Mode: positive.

{"id": "S1", "selectedIonMz": 295.2264, "precursorCharge": "1+", "masses": [146.0237,177.0659,95.0856,188.0553,151.1118,81.0700,121.1013,67.0544,71.0856,99.0805,135.1168,83.0856,277.2163,93.0700,107.0855,232.1332,109.1012,293.2139,69.0700,97.1012,200.0916,182.0815,120.0444,133.1012,276.1596,125.0962,149.1324,152.0344], "heights": [100.0,69.4,58.7,50.5,40.7,34.7,33.7,30.8,28.9,28.7,27.2,25.7,25.4,25.4,24.7,24.5,24.4,21.6,19.6,19.4,19.0,18.9,18.7,18.4,15.8,15.7,15.6,14.3], "ann": ["","","C7H11+","","C10H15O+","C6H9+","C9H13+","C5H7+","C5H11+","C6H11O+","C10H15+","C6H11+","C18H29O2+ (H2O lost)","C7H9+","C8H11+","","C8H13+","","C5H9+","C7H13+","","","","C10H13+","","C8H13O+","C11H17+",""]}
Call: The ion is C18H31O3+. RT = 7.0 min

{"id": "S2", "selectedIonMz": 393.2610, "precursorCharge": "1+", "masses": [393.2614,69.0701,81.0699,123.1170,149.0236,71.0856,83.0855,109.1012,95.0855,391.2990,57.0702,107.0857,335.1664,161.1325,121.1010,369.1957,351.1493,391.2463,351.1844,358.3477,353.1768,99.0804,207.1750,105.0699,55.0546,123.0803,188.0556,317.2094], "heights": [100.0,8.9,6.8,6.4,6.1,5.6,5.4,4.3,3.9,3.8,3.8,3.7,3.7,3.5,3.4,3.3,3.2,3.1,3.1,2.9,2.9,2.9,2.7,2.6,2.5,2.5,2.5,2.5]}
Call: Fragments with one fitting formula: 123.1170 C9H15+, 123.0803 C8H11O+, 121.1010 C9H13+, 109.1012 C8H13+, 107.0857 C8H11+, 105.0699 C8H9+, 99.0804 C6H11O+, 95.0855 C7H11+, 83.0855 C6H11+, 81.0699 C6H9+, 71.0856 C5H11+, 69.0701 C5H9+, 57.0702 C4H9+, 55.0546 C4H7+. RT = 6.4 min

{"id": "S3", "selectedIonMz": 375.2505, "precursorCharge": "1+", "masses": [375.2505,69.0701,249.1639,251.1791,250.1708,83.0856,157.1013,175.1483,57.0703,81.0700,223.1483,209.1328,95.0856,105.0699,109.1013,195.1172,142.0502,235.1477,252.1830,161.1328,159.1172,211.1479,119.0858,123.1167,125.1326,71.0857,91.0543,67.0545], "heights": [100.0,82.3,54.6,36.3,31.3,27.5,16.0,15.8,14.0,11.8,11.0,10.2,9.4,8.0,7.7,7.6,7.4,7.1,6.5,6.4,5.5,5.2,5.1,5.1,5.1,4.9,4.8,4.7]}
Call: Fragments with one fitting formula: 157.1013 C12H13+, 142.0502 C6H8NO3+, 125.1326 C9H17+, 123.1167 C9H15+, 119.0858 C9H11+, 109.1013 C8H13+, 105.0699 C8H9+, 95.0856 C7H11+, 91.0543 C7H7+, 83.0856 C6H11+, 81.0700 C6H9+, 71.0857 C5H11+, 69.0701 C5H9+, 67.0545 C5H7+, 57.0703 C4H9+. Tentative formulas, best first: C21H36NaO4+, score 0.09. RT = 7.0 min

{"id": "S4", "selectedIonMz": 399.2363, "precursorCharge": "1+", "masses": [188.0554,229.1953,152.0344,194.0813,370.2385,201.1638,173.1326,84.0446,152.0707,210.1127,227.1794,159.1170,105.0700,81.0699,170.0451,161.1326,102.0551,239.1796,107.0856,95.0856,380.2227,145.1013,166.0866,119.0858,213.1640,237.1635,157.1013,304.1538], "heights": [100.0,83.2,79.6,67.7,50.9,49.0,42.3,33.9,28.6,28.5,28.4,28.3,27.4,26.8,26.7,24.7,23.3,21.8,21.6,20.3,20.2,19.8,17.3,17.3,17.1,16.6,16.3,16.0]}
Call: Fragments with one fitting formula: 173.1326 C13H17+, 170.0451 C7H8NO4+, 166.0866 C9H12NO2+, 157.1013 C12H13+, 152.0707 C8H10NO2+, 145.1013 C11H13+, 119.0858 C9H11+, 107.0856 C8H11+, 105.0700 C8H9+, 102.0551 C4H8NO2+, 95.0856 C7H11+, 84.0446 C4H6NO+, 81.0699 C6H9+. RT = 6.6 min

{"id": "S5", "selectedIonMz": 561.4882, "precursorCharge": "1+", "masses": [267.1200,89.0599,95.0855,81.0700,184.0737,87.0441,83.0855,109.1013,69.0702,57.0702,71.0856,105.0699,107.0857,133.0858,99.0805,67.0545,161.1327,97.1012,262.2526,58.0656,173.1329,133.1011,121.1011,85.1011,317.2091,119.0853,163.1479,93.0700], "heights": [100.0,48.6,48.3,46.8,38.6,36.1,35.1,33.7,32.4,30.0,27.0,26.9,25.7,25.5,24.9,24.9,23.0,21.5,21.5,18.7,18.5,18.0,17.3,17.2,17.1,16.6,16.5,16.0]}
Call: Fragments with one fitting formula: 173.1329 C13H17+, 163.1479 C12H19+, 133.1011 C10H13+, 133.0858 C6H13O3+, 121.1011 C9H13+, 119.0853 C9H11+, 109.1013 C8H13+, 107.0857 C8H11+, 105.0699 C8H9+, 99.0805 C6H11O+, 97.1012 C7H13+, 95.0855 C7H11+, 93.0700 C7H9+, 89.0599 C4H9O2+, 87.0441 C4H7O2+, 85.1011 C6H13+, 83.0855 C6H11+, 81.0700 C6H9+, 71.0856 C5H11+, 69.0702 C5H9+, 67.0545 C5H7+, 58.0656 C3H8N+, 57.0702 C4H9+. RT = 6.6 min

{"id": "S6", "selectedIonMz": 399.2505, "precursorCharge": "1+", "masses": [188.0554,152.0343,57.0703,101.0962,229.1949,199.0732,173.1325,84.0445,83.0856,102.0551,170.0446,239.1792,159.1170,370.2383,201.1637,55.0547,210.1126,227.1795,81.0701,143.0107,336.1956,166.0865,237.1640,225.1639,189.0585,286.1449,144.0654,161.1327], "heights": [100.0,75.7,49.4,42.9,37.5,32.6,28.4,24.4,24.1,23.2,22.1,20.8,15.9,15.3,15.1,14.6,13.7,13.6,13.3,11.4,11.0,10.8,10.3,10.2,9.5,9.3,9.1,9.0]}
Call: The ion is C18H40O7P+. Much of the strong signal is not assigned to this ion. RT = 6.4 min

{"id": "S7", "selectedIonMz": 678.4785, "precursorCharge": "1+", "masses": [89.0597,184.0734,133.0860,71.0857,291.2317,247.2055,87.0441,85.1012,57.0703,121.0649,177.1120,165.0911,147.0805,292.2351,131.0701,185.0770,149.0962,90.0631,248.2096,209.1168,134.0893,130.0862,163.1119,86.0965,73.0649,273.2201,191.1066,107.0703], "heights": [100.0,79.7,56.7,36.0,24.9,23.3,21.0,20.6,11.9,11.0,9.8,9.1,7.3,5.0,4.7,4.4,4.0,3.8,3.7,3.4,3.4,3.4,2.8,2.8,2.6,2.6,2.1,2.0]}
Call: Fragments with one fitting formula: 133.0860 C6H13O3+, 121.0649 C8H9O+, 89.0597 C4H9O2+, 87.0441 C4H7O2+, 85.1012 C6H13+, 71.0857 C5H11+, 57.0703 C4H9+. RT = 6.8 min

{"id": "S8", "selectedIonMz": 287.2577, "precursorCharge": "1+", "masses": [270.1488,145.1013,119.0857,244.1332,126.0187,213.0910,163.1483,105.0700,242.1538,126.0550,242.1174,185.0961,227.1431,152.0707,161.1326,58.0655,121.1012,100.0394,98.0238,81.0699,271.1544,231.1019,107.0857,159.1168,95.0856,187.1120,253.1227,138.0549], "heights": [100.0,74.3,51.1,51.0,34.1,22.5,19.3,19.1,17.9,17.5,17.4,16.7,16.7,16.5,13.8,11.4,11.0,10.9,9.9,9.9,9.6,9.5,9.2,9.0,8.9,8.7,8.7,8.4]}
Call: The ion is C17H35O3+. A better scan would help confirm this. Much of the strong signal is not assigned to this ion. RT = 7.0 min

{"id": "S9", "selectedIonMz": 444.2380, "precursorCharge": "1+", "masses": [257.1900,200.0555,229.1951,152.0343,173.1326,70.0653,426.0964,161.1326,69.0701,81.0700,105.0699,170.0451,83.0492,95.0856,107.0856,159.1170,138.0186,163.1483,199.1483,187.1116,188.0556,83.0856,171.1166,57.0703,201.1634,227.1796,135.1170,121.1011], "heights": [100.0,58.8,56.0,42.3,40.2,39.6,26.8,26.7,26.3,25.1,24.2,23.1,23.0,21.0,20.6,20.6,20.6,20.6,19.3,18.5,18.4,18.2,16.8,16.1,15.5,15.0,15.0,14.6], "ann": ["C18H25O+","C8H10NO5+","C17H25+","C7H6NO3+","C13H17+","C4H8N+","","","C5H9+","C6H9+","C8H9+","C7H8NO4+","C5H7O+","C7H11+","C8H11+","","C6H4NO3+","C12H19+","C15H19+","C13H15O+","C7H10NO5+","C6H11+","C13H15+","C4H9+","C15H21+","C17H23+","C10H15+","C9H13+"]}
Call: Tentative composition C25H34NO6+. RT = 6.4 min

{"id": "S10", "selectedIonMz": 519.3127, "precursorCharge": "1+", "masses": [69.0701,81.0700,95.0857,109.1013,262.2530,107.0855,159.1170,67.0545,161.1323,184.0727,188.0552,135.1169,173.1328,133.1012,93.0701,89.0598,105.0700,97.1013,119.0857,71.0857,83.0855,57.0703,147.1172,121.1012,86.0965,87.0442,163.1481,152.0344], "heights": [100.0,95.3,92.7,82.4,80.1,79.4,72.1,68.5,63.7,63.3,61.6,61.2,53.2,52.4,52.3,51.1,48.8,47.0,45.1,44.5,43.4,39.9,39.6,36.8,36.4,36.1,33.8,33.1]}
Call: Fragments with one fitting formula: 173.1328 C13H17+, 163.1481 C12H19+, 147.1172 C11H15+, 135.1169 C10H15+, 133.1012 C10H13+, 121.1012 C9H13+, 119.0857 C9H11+, 109.1013 C8H13+, 107.0855 C8H11+, 105.0700 C8H9+, 97.1013 C7H13+, 95.0857 C7H11+, 93.0701 C7H9+, 89.0598 C4H9O2+, 87.0442 C4H7O2+, 86.0965 C5H12N+, 83.0855 C6H11+, 81.0700 C6H9+, 71.0857 C5H11+, 69.0701 C5H9+, 67.0545 C5H7+, 57.0703 C4H9+. RT = 6.6 min

{"id": "S11", "selectedIonMz": 377.2298, "precursorCharge": "1+", "masses": [69.0701,335.1650,377.2291,83.0856,161.1326,353.1736,81.0699,57.0703,123.1170,95.0855,109.1013,102.0915,187.1114,337.2050,121.1015,317.2094,105.0699,375.2498,159.1168,71.0857,67.0544,201.1274,107.0856,157.1010,173.1325,135.1169,149.1326,93.0699], "heights": [100.0,49.6,46.4,40.4,37.7,36.7,36.4,30.2,30.1,27.2,25.7,25.2,22.7,22.4,21.4,20.1,19.8,17.7,17.5,17.2,16.9,16.7,16.5,16.5,15.4,14.7,14.1,14.0], "ann": ["C5H9+","","C20H34NaO5+ precursor","C6H11+","","","C6H9+","C4H9+","C9H15+","C7H11+","C8H13+","","C13H15O+","","C9H13+","C18H30NaO3+ (C2H4O2 lost)","C8H9+","","","C5H11+","C5H7+","C14H17O+","C8H11+","C12H13+","C13H17+","C10H15+","C11H17+","C7H9+"]}
Call: Tentative composition C20H34NaO5+. RT = 6.4 min

{"id": "S12", "selectedIonMz": 542.3474, "precursorCharge": "1+", "masses": [201.1638,145.1013,105.0700,159.1170,202.1670,107.0856,81.0699,109.1013,95.0855,131.0856,330.1543,93.0699,119.0857,180.0657,55.0546,173.1325,133.1014,121.1012,91.0543,188.0555,146.1044,71.0857,324.1967,67.0546,99.0805,249.1107,147.1170,83.0855], "heights": [100.0,33.9,23.2,15.8,13.3,9.6,9.4,8.8,8.1,7.5,7.3,6.7,6.5,6.3,5.9,5.5,5.2,4.7,4.3,4.2,3.7,3.7,3.5,3.1,3.0,2.9,2.7,2.6], "ann": ["C15H21+","C11H13+","C8H9+","","","C8H11+","C6H9+","C8H13+","C7H11+","C10H11+","","C7H9+","C9H11+","C9H10NO3+","C4H7+","C13H17+","C10H13+","C9H13+","C7H7+","C7H10NO5+","","","","","","","",""]}
Call: C32H48NO6+; most likely C32H44O6 as [M+NH4]+. No structure assigned. RT = 7.0 min

{"id": "S13", "selectedIonMz": 722.5047, "precursorCharge": "1+", "masses": [89.0598,133.0860,71.0857,247.2055,291.2318,87.0442,85.1013,57.0703,165.0911,184.0736,121.0649,147.0804,177.1123,131.0704,149.0960,292.2354,248.2096,90.0632,163.1117,130.0865,134.0892,73.0648,191.1060,193.1227,273.2223,117.0910,135.0807,289.2519], "heights": [100.0,53.0,34.6,24.2,23.7,22.0,19.6,13.3,10.2,9.6,9.2,7.8,7.5,5.9,4.8,4.3,3.4,3.2,3.1,3.0,3.0,2.6,2.5,2.3,2.2,2.0,2.0,1.9], "ann": ["C4H9O2+","C6H13O3+","C5H11+","C17H27O+","C19H31O2+","C4H7O2+","C6H13+","C4H9+","C10H13O2+","","C8H9O+","C10H11O+","C8H17O4+","C6H11O3+","C10H13O+","","","","","","","","","","","","",""]}
Call: Tentatively CCCCCCCCCc1ccc(OCCOCCOCCOCCOCCOCCOCCOCCOCCOCCOCCO)cc1 or a related isomer (C37H68O12, [M+NH4]+). Class: Phenol ethers. RT = 6.8 min.
Ranked candidates for C37H68O12 [M+NH4]+: CCCCCCCCCc1ccc(OCCOCCOCCOCCOCCOCCOCCOCCOCCOCCOCCO)cc1 (0.37); CCCCCCC(C)(C)c1ccc(OCCOCCOCCOCCOCCOCCOCCOCCOCCOCCOCCO)cc1 (0.11); CCC(C)CCC(CC)c1ccc(OCCOCCOCCOCCOCCOCCOCCOCCOCCOCCOCCO)cc1 (0.06); none of these (0.46)

{"id": "S14", "selectedIonMz": 263.2370, "precursorCharge": "1+", "masses": [263.2369,95.0856,81.0700,109.1013,245.2263,121.1012,123.1169,67.0544,135.1170,133.1013,107.0856,93.0699,149.1327,147.1169,161.1325,57.0703,83.0857,69.0701,119.0855,71.0856,137.1325,97.1014,175.1481,105.0702,99.0806,163.1484,261.2214,79.0543], "heights": [100.0,99.0,98.2,72.8,65.4,43.4,42.7,41.0,34.9,29.1,28.6,28.3,26.7,26.5,25.1,24.6,24.3,22.5,20.4,18.3,18.2,17.9,17.1,15.4,14.4,14.1,14.0,12.8], "ann": ["C18H31O+ precursor","C7H11+","C6H9+","C8H13+","C18H29+ (H2O lost)","C9H13+","C9H15+","C5H7+","C10H15+","C10H13+","C8H11+","C7H9+","C11H17+","C11H15+","","C4H9+","C6H11+","C5H9+","C9H11+","C5H11+","C10H17+","C7H13+","C13H19+ (C5H12O lost)","C8H9+","C6H11O+","C12H19+","","C6H7+"]}
Call: The ion is C18H31O+. RT = 6.3 min

{"id": "S15", "selectedIonMz": 575.3765, "precursorCharge": "1+", "masses": [575.3770,81.0700,95.0856,201.1639,573.3918,67.0545,202.1674,109.1012,89.0598,145.1010,123.1168,83.0856,71.0857,173.1328,159.1172,93.0699,105.0697,184.0735,69.0701,121.1014,188.0556,107.0855,133.1011,161.1329,135.1171,97.1011,57.0703,133.0858], "heights": [100.0,10.9,9.5,7.6,6.1,5.7,5.4,5.3,4.9,4.1,3.8,3.6,3.5,3.4,3.4,3.2,3.1,3.1,3.0,2.8,2.7,2.7,2.6,2.6,2.4,2.4,2.3,2.2], "ann": ["C28H56NaO10+ precursor","C6H9+","C7H11+","C15H21+","","C5H7+","","C8H13+","C4H9O2+","C11H13+","C9H15+","C6H11+","C5H11+","C13H17+","","C7H9+","C8H9+","C9H12O4+•","C5H9+","C9H13+","","C8H11+","C10H13+","","C10H15+","C7H13+","C4H9+","C6H13O3+"]}
Call: Likely CCCCCCCCCCCC(=O)OCCOCCOCCOCCOCCOCCOCCOCCO or a close isomer (C28H56O10, [M+Na]+). Class: Fatty Acyls. This ion alone may not settle the call. RT = 6.7 min

{"id": "S16", "selectedIonMz": 570.4211, "precursorCharge": "1+", "masses": [227.2005,89.0598,228.2040,133.0860,201.1639,145.1012,71.0856,159.1170,95.0855,105.0699,177.1122,109.1011,81.0699,170.0448,173.1326], "heights": [100.0,14.9,12.6,8.7,4.2,1.7,1.6,1.5,1.4,1.3,1.2,1.1,1.1,1.1,1.0], "ann": ["C14H27O2+","C4H9O2+","","C6H13O3+","C15H21+","","","","","","","","","",""]}
Call: Likely CCCCCCCCCCCC(=O)OCCOCCOCCOCCOCCOCCOCCOCCO or a close isomer (C28H56O10, [M+NH4]+). Class: Fatty Acyls. RT = 6.7 min.
Ranked candidates for C28H56O10 [M+NH4]+: CCCCCCCCCCCC(=O)OCCOCCOCCOCCOCCOCCOCCOCCO (0.76); none of these (0.24)

{"id": "S17", "selectedIonMz": 313.1434, "precursorCharge": "1+", "masses": [91.0543,296.3313,149.0235,92.0577,71.0857,81.0699,83.0857,69.0701,57.0703,97.1013,293.2114,95.0855,109.1013,85.1013,150.0267,107.0857,121.1013,294.2152,297.3392,67.0546,135.1170,99.0805,125.0964,123.1171,111.0807,59.9611,161.1330,149.1329], "heights": [100.0,50.4,38.6,7.6,6.1,6.1,5.9,5.6,5.6,5.3,5.2,4.3,3.1,2.9,2.7,2.6,2.6,2.5,2.4,2.4,2.3,2.2,2.1,2.0,1.9,1.9,1.9,1.9], "ann": ["C7H7+","","C8H5O3+","","C5H11+","C6H9+","C6H11+","C5H9+","C4H9+","C7H13+","","C7H11+","","","","","","","","","","","","","","","",""]}
Call: Likely Benzyl butyl phthalate, CCCCOC(=O)c1ccccc1C(=O)OCc1ccccc1 or a close isomer (C19H20O4, [M+H]+). Class: Benzene and substituted derivatives. RT = 6.5 min.
Ranked candidates for C19H20O4 [M+H]+: Benzyl butyl phthalate, CCCCOC(=O)c1ccccc1C(=O)OCc1ccccc1 (0.36); none of these (0.64)

{"id": "S18", "selectedIonMz": 614.4473, "precursorCharge": "1+", "masses": [227.2005,319.2242,89.0598,228.2042,133.0860,201.1641,320.2274,188.0552,173.1325,109.1015,161.1325,184.0735,229.1952,81.0701,71.0856,145.1010,95.0855,105.0697,87.0441,59.9931,67.0545,69.0700,170.0449,152.0345,93.0700,121.1011,107.0855,199.1481], "heights": [100.0,87.1,26.5,14.7,12.0,9.9,9.7,9.5,6.3,5.8,5.7,5.4,5.2,5.2,4.8,4.7,4.7,4.6,4.5,4.4,4.2,4.0,3.5,3.5,3.4,3.3,3.2,3.1], "ann": ["C14H27O2+","","C4H9O2+","","C6H13O3+","C15H21+","","C7H10NO5+","C13H17+","C8H13+","","","C17H25+","C6H9+","C5H11+","C11H13+","C7H11+","C8H9+","C4H7O2+","","C5H7+","C5H9+","","","","","",""]}
Call: Tentative composition C30H64NO11+. RT = 6.8 min.
Ranked candidates for C30H60O11 [M+NH4]+: CCCCCCCCCCCC(=O)OCCOCCOCCOCCOCCOCCOCCOCCOCCO (0.48); none of these (0.52)

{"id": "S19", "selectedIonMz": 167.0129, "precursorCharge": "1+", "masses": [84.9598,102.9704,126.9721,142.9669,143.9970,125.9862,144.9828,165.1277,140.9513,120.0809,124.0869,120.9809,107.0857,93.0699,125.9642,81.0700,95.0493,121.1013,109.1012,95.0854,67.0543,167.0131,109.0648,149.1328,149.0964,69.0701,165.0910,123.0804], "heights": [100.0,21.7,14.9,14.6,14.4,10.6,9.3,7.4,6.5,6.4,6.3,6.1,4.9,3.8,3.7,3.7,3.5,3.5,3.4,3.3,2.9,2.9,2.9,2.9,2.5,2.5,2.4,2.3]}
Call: Unknown. RT = 6.4 min

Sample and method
Organisms in the study include: Alternaria sp. CIGOM4, Penicillium echinulatum CONTIG4, Biatriospora sp. CIGOM2, Penicillium sp. CIGOM10
Instrument: Q Exactive Plus
Extract: methanol-chloroform 1:1, defatted with hexane
Material: fungal solid rice culture extract
Project: SELECTED DEEP SEA SEDIMENT FUNGI CIGOM 20211012
Keywords: marine fungi, deep-sea sediments, metabolomics
